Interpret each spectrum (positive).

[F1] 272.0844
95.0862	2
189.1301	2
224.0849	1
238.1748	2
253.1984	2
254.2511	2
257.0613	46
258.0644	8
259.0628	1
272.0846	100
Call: Ranked ion formulas (unconfirmed): C14H14N3OS+ (53% of fragment height); C16H15ClNO+ (53% of fragment height). Top candidate: [M+H]+ of C14H13N3OS. It comes off at 283 s.

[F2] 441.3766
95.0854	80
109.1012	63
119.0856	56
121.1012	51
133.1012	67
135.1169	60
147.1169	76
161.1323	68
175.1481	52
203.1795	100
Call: Ion formula probably C30H49O2+. A better scan would help confirm this. It comes off at 286 s.
Assigned peaks: m/z 95.0854 C7H11+; m/z 109.1012 C8H13+; m/z 119.0856 C9H11+; m/z 121.1012 C9H13+; m/z 133.1012 C10H13+; m/z 135.1169 C10H15+; m/z 147.1169 C11H15+; m/z 161.1323 C12H17+; m/z 175.1481 C13H19+; m/z 203.1795 C15H23+

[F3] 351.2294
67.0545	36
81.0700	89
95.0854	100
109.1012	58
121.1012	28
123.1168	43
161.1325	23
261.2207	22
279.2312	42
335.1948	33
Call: Ion formula probably C24H31O2+. Possibly formed in the source. It comes off at 284 s.
Assigned peaks: m/z 67.0545 C5H7+; m/z 81.0700 C6H9+; m/z 95.0854 C7H11+; m/z 109.1012 C8H13+; m/z 121.1012 C9H13+; m/z 123.1168 C9H15+; m/z 161.1325 C12H17+ (loss of C12H14O2)

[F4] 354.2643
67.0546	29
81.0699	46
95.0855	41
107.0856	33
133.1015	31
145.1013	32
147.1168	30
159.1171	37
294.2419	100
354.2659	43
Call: C20H36NO4+; most likely C20H35NO4 as [M+H]+. No structure assigned. It comes off at 293 s.
Assigned peaks: m/z 67.0546 C5H7+; m/z 81.0699 C6H9+; m/z 95.0855 C7H11+; m/z 107.0856 C8H11+; m/z 133.1015 C10H13+; m/z 145.1013 C11H13+; m/z 147.1168 C11H15+; m/z 159.1171 C12H15+ (loss of C8H21NO4); m/z 294.2419 C18H32NO2+ (loss of C2H4O2); m/z 354.2659 C20H36NO4+ precursor

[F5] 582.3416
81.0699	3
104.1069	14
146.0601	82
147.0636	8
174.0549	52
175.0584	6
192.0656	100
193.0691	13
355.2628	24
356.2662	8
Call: C34H48NO7+; most likely C34H47NO7 as [M+H]+. No structure assigned. Class: Steroids and steroid derivatives. A better scan would help confirm this. It comes off at 305 s.
Assigned peaks: m/z 104.1069 C5H14NO+; m/z 146.0601 C9H8NO+; m/z 174.0549 C10H8NO2+; m/z 192.0656 C10H10NO3+; m/z 355.2628 C24H35O2+
Candidates for C34H47NO7 [M+H]+, with the chance of each: 0.13 CC(CCC(=O)O)C1CCC2C3C(O)CC4CC(OC(=O)CC5C(=O)Nc6ccccc65)CCC4(C)C3CC(O)C12C (in silico); 0.87 none of these

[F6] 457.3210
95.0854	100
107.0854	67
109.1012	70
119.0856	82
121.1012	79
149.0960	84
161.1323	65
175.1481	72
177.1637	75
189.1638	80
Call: Low-mass fragments fit 121.1012 C9H13+, 119.0856 C9H11+, 109.1012 C8H13+. Ranked ion formulas (unconfirmed): C31H41N2O+ (91% of fragment height). It comes off at 298 s.

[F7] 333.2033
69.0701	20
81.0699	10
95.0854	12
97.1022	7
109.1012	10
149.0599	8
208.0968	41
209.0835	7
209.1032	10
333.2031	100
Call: Ion formula probably C18H30NaO4+. It comes off at 305 s.
Assigned peaks: m/z 69.0701 C5H9+; m/z 81.0699 C6H9+; m/z 95.0854 C7H11+; m/z 97.1022 C7H13+; m/z 109.1012 C8H13+; m/z 149.0599 C9H9O2+ (loss of C9H21NaO2); m/z 333.2031 C18H30NaO4+ precursor

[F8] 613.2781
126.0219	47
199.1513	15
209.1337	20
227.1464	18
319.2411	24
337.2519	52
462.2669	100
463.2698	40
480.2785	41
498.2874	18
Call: Tentatively 3-Sulfocholyltaurine, CC(CCC(=O)NCCS(=O)(=O)O)C1CCC2C3C(O)CC4CC(OS(=O)(=O)O)CCC4(C)C3CC(O)C12C or a related isomer (C26H45NO10S2, [M+NH4]+). Class: Steroids and steroid derivatives. It comes off at 287 s.
Assigned peaks: m/z 126.0219 C2H8NO3S+; m/z 199.1513 C12H23S+; m/z 227.1464 C13H23OS+
Candidates for C26H45NO10S2 [M+NH4]+, with the chance of each: 0.28 3-Sulfocholyltaurine, CC(CCC(=O)NCCS(=O)(=O)O)C1CCC2C3C(O)CC4CC(OS(=O)(=O)O)CCC4(C)C3CC(O)C12C; 0.14 CC(CCC(=O)NCCS(=O)(=O)O)C1CCC2C3C(OS(=O)(=O)O)CC4CC(O)CCC4(C)C3CC(O)C12C; 0.03 CC(CCC(=O)NCCS(=O)(=O)O)C1CCC2C3C(O)CC4CC(O)CCC4(C)C3CC(OS(=O)(=O)O)C12C (in silico); 0.55 none of these

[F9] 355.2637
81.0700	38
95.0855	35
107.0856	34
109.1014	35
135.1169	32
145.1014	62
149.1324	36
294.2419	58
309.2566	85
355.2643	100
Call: Precursor loses CH2O2 to 309.2566. Low-mass fragments fit 145.1014 C11H13+, 135.1169 C10H15+, 109.1014 C8H13+, 107.0856 C8H11+, 95.0855 C7H11+, 81.0700 C6H9+. It comes off at 291 s.

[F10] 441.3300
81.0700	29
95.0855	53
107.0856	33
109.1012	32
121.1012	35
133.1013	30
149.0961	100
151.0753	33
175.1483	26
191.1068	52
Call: Low-mass fragments fit 133.1013 C10H13+, 121.1012 C9H13+, 109.1012 C8H13+, 107.0856 C8H11+, 81.0700 C6H9+. It comes off at 292 s.

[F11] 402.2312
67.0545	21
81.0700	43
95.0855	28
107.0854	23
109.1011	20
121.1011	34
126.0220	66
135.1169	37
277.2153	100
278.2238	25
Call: Tentatively the lipid FA 18:3;O amide of taurine (C20H35NO5S, [M+H]+). It comes off at 289 s.
Assigned peaks: m/z 67.0545 C5H7+; m/z 81.0700 C6H9+; m/z 95.0855 C7H11+; m/z 107.0854 C8H11+; m/z 109.1011 C8H13+; m/z 121.1011 C9H13+; m/z 126.0220 C2H8NO3S+; m/z 135.1169 C10H15+; m/z 277.2153 C18H29O2+ (loss of C2H7NO3S)

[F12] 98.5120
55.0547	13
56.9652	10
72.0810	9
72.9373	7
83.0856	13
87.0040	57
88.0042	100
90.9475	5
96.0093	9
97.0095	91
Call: No confident match or formula. It comes off at 307 s.

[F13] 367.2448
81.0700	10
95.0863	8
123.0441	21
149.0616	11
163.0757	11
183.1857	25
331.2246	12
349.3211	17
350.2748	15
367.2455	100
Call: Ion formula probably C19H36NaO5+. Another ion of the same compound would help confirm this. It comes off at 288 s.
Assigned peaks: m/z 81.0700 C6H9+; m/z 95.0863 C7H11+; m/z 123.0441 C7H7O2+; m/z 163.0757 C10H11O2+; m/z 367.2455 C19H36NaO5+ precursor

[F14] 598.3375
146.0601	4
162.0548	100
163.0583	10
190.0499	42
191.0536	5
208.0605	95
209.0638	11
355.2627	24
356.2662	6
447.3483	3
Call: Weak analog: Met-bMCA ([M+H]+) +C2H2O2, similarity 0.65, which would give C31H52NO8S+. It comes off at 296 s.

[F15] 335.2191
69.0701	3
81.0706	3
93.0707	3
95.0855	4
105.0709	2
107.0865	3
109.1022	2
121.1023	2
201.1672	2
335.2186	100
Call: Low-mass fragments fit 121.1023 C9H13+, 109.1022 C8H13+, 107.0865 C8H11+, 105.0709 C8H9+, 95.0855 C7H11+, 93.0707 C7H9+, 81.0706 C6H9+, 69.0701 C5H9+. It comes off at 290 s.

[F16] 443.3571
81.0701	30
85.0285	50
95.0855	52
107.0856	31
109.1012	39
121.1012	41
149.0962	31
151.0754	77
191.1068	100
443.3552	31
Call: Low-mass fragments fit 121.1012 C9H13+, 109.1012 C8H13+, 107.0856 C8H11+, 85.0285 C4H5O2+, 81.0701 C6H9+. Ranked ion formulas (unconfirmed): C26H51O3S+ (95% of fragment height). It comes off at 292 s.

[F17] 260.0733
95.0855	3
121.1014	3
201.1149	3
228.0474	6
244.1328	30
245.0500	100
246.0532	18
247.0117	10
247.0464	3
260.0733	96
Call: C14H14NO2S+; most likely C14H13NO2S as [M+H]+. No structure assigned. A better scan would help confirm this. It comes off at 302 s.
Assigned peaks: m/z 228.0474 C13H10NOS+ (loss of CH4O); m/z 260.0733 C14H14NO2S+ precursor

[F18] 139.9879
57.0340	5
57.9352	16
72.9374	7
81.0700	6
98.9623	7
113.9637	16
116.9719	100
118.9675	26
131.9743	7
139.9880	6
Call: Reads as inorganic or metal-containing ion. It comes off at 300 s.

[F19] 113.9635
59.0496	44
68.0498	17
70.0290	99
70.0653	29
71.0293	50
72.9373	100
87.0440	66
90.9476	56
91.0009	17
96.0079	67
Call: Probably not a sample metabolite as such: iron adduct ion, FeC2H4NO+. It comes off at 280 s.

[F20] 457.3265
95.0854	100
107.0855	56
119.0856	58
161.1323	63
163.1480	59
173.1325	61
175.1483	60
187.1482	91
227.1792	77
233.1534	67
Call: Ion formula probably C29H45O4+. A better scan would help confirm this. It comes off at 285 s.
Assigned peaks: m/z 95.0854 C7H11+; m/z 107.0855 C8H11+; m/z 119.0856 C9H11+; m/z 161.1323 C12H17+; m/z 163.1480 C12H19+; m/z 173.1325 C13H17+; m/z 175.1483 C13H19+; m/z 187.1482 C14H19+; m/z 227.1792 C17H23+; m/z 233.1534 C15H21O2+

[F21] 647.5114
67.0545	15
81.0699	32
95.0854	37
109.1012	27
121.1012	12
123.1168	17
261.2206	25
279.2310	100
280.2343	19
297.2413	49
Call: Low-mass fragments fit 123.1168 C9H15+, 121.1012 C9H13+, 109.1012 C8H13+, 81.0699 C6H9+, 67.0545 C5H7+. Ranked ion formulas (unconfirmed): C35H72N2O6P+ (95% of fragment height). It comes off at 299 s.

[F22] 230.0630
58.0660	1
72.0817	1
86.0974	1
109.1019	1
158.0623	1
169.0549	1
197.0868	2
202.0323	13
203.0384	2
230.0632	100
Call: C13H12NOS+; most likely C13H11NOS as [M+H]+. No structure assigned. It comes off at 283 s.
Assigned peaks: m/z 202.0323 C11H8NOS+ (loss of C2H4); m/z 230.0632 C13H12NOS+ precursor
Candidates for C13H11NOS [M+H]+, with the chance of each: 0.13 CCN1C(=O)c2cccc3c(S)ccc1c23 (in silico); 0.87 none of these

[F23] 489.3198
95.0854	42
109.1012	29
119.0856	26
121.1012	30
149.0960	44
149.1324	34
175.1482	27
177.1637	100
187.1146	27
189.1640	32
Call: Ion formula probably C29H45O6+. It comes off at 298 s.
Assigned peaks: m/z 95.0854 C7H11+; m/z 109.1012 C8H13+; m/z 119.0856 C9H11+; m/z 121.1012 C9H13+; m/z 149.0960 C10H13O+; m/z 149.1324 C11H17+; m/z 175.1482 C13H19+; m/z 177.1637 C13H21+; m/z 189.1640 C14H21+

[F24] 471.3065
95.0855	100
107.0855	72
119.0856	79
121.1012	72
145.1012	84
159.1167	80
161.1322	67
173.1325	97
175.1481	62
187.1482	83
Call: C29H43O5+; most likely C29H42O5 as [M+H]+. No structure assigned. A better scan would help confirm this. It comes off at 297 s.
Assigned peaks: m/z 95.0855 C7H11+; m/z 107.0855 C8H11+; m/z 119.0856 C9H11+; m/z 121.1012 C9H13+; m/z 145.1012 C11H13+; m/z 159.1167 C12H15+; m/z 161.1322 C12H17+; m/z 173.1325 C13H17+; m/z 175.1481 C13H19+; m/z 187.1482 C14H19+

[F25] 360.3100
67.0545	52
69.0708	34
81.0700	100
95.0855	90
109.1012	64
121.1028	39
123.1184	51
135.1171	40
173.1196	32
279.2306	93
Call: C20H42NO4+; most likely C20H38O4 as [M+NH4]+. No structure assigned. It comes off at 284 s.
Assigned peaks: m/z 67.0545 C5H7+; m/z 69.0708 C5H9+; m/z 81.0700 C6H9+; m/z 95.0855 C7H11+; m/z 109.1012 C8H13+; m/z 135.1171 C10H15+; m/z 279.2306 C18H31O2+ (loss of C2H11NO2)

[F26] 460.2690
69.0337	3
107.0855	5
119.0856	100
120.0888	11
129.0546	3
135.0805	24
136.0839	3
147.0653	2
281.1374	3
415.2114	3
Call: Low-mass fragments fit 119.0856 C9H11+. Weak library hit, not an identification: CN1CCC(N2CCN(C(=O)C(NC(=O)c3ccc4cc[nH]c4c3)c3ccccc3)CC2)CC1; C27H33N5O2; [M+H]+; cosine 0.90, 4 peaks. It comes off at 294 s.

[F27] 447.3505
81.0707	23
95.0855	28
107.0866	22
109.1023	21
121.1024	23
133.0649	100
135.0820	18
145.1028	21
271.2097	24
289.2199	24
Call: Ion formula probably C28H47O4+. A better scan would help confirm this. It comes off at 289 s.
Assigned peaks: m/z 81.0707 C6H9+; m/z 95.0855 C7H11+; m/z 107.0866 C8H11+; m/z 109.1023 C8H13+; m/z 121.1024 C9H13+; m/z 133.0649 C9H9O+

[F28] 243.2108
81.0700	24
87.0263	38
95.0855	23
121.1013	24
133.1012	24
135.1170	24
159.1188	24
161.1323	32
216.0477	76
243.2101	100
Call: Low-mass fragments fit 135.1170 C10H15+, 133.1012 C10H13+, 121.1013 C9H13+, 95.0855 C7H11+, 81.0700 C6H9+. It comes off at 286 s.

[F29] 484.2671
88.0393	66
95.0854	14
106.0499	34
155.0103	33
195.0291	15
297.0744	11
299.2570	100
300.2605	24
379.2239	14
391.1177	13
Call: Tentatively the lipid LPS 15:0 (C21H42NO9P, [M+H]+). It comes off at 303 s.
Assigned peaks: m/z 88.0393 C3H6NO2+; m/z 95.0854 C7H11+; m/z 106.0499 C3H8NO3+; m/z 155.0103 C3H8O5P+; m/z 195.0291 C9H7O5+; m/z 297.0744 C10H18O8P+ (loss of C11H25NO); m/z 299.2570 C18H35O3+ (loss of C3H8NO6P); m/z 379.2239 C18H36O6P+ (loss of C3H7NO3)

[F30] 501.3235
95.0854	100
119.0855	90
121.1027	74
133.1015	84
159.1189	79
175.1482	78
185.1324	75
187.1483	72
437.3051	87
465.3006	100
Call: Composition C30H45O6+; not identified further. A better scan would help confirm this. It comes off at 298 s.
Assigned peaks: m/z 95.0854 C7H11+; m/z 119.0855 C9H11+; m/z 121.1027 C9H13+; m/z 133.1015 C10H13+; m/z 175.1482 C13H19+; m/z 185.1324 C14H17+; m/z 187.1483 C14H19+; m/z 437.3051 C29H41O3+ (loss of CH2O2 + H2O); m/z 465.3006 C30H41O4+ (loss of 2 H2O)

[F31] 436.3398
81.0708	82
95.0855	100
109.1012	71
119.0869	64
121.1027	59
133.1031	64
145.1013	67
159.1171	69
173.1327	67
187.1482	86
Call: Composition C26H46NO4+; not identified further. A better scan would help confirm this. It comes off at 291 s.
Assigned peaks: m/z 81.0708 C6H9+; m/z 95.0855 C7H11+; m/z 109.1012 C8H13+; m/z 119.0869 C9H11+; m/z 121.1027 C9H13+; m/z 145.1013 C11H13+; m/z 159.1171 C12H15+; m/z 173.1327 C13H17+; m/z 187.1482 C14H19+

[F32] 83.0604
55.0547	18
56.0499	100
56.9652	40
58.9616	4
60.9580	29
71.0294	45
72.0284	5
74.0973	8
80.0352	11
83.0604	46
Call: Tentatively Fomepizole, Cc1cn[nH]c1 (C4H6N2, [M+H]+). It comes off at 293 s.

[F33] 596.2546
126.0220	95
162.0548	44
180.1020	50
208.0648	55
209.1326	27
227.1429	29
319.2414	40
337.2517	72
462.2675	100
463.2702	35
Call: Tentatively 3-Sulfocholyltaurine, CC(CCC(=O)NCCS(=O)(=O)O)C1CCC2C3C(O)CC4CC(OS(=O)(=O)O)CCC4(C)C3CC(O)C12C or a related isomer (C26H45NO10S2, [M+H]+). Class: Steroids and steroid derivatives. It comes off at 280 s.
Assigned peaks: m/z 126.0220 C2H8NO3S+; m/z 162.0548 C9H8NO2+; m/z 180.1020 C10H14NO2+; m/z 208.0648 C7H14NO4S+; m/z 209.1326 C16H17+; m/z 227.1429 C16H19O+; m/z 319.2414 C24H31+; m/z 337.2517 C24H33O+
Candidates for C26H45NO10S2 [M+H]+, with the chance of each: 0.40 3-Sulfocholyltaurine, CC(CCC(=O)NCCS(=O)(=O)O)C1CCC2C3C(O)CC4CC(OS(=O)(=O)O)CCC4(C)C3CC(O)C12C; 0.13 CC(CCC(=O)NCCS(=O)(=O)O)C1CCC2C3C(OS(=O)(=O)O)CC4CC(O)CCC4(C)C3CC(O)C12C; 0.06 CC(CCC(=O)NCCS(=O)(=O)O)C1CCC2C3C(OS(=O)(=O)O)C(O)C4CC(O)CCC4(C)C3CCC12C; 0.41 none of these

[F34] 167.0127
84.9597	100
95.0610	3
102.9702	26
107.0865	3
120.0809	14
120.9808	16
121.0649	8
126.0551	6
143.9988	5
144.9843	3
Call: Probably not a sample metabolite as such: calcium adduct ion, CaC5H7N2O2+. A better scan would help confirm this. It comes off at 294 s.

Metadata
Organism: Mus musculus
Instrument: Q-Exactive
Preparation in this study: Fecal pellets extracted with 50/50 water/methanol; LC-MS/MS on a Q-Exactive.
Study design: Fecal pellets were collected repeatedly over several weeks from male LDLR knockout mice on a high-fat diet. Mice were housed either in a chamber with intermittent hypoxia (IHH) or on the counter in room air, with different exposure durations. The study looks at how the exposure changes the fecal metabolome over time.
Genotype: LDLR knockout
Medium: high-fat diet
Treatment: intermittent hypoxia (IHH)
Time: collection 1
Dose: 4 weeks
Cage: 10
Material: feces
Latitude and longitude as deposited: 32.84 N, 117.26 W
Setting: In chamber
Extract: 50/50 water/methanol
Study: Mouse Fecal Metabolites
Keywords: Mouse, Fecal, Feces
